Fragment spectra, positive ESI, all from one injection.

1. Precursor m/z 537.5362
strong (>30%): 282.2794 [C18H36NO+] 537.5356 [C34H69N2O2+ precursor]
medium (5-30%): 299.3055 [C18H39N2O+] 281.2953 [C18H37N2+] 283.2827
weak (<5%): 284.2874 300.3087
Result: [M+H]+ of C34H68N2O2; a weak lead is N-[2-(hexadecanoylamino)ethyl]hexadecanamide, CCCCCCCCCCCCCCCC(=O)NCCNC(=O)CCCCCCCCCCCCCCC or something close to it. Class: Fatty Acyls. Elutes at 629 s.
Structure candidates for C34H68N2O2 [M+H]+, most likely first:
- N-[2-(hexadecanoylamino)ethyl]hexadecanamide, CCCCCCCCCCCCCCCC(=O)NCCNC(=O)CCCCCCCCCCCCCCC: 68%
- other: 32%

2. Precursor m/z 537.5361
strong (>30%): 282.2801 [C18H36NO+] 537.5365 [C34H69N2O2+ precursor]
medium (5-30%): 299.3051 [C18H39N2O+] 281.2968 283.2841 300.3118
weak (<5%): 284.2865 254.2446 479.3286 256.2782 282.2116
Result: Ion C34H69N2O2+, likely [M+H]+ of C34H68N2O2; structure open. This scan alone may not settle the call. Elutes at 627 s.
Structure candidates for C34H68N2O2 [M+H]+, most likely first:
- N-[2-(hexadecanoylamino)ethyl]hexadecanamide, CCCCCCCCCCCCCCCC(=O)NCCNC(=O)CCCCCCCCCCCCCCC: 45%
- other: 55%

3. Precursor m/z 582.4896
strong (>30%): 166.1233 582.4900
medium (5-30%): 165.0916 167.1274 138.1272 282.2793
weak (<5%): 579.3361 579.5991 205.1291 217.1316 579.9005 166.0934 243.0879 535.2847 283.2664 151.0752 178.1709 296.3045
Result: Fragments with one fitting formula: 166.1233 C10H16NO+, 165.0916 C10H13O2+, 138.1272 C9H16N+. Elutes at 627 s.

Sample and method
Sample origin: Homo sapiens
Instrument: maXis
Study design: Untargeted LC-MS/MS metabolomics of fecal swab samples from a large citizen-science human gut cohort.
Clinical group: healthy
Extract: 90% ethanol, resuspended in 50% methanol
Material: feces
Project: AmericanGut3K dataset
Accession: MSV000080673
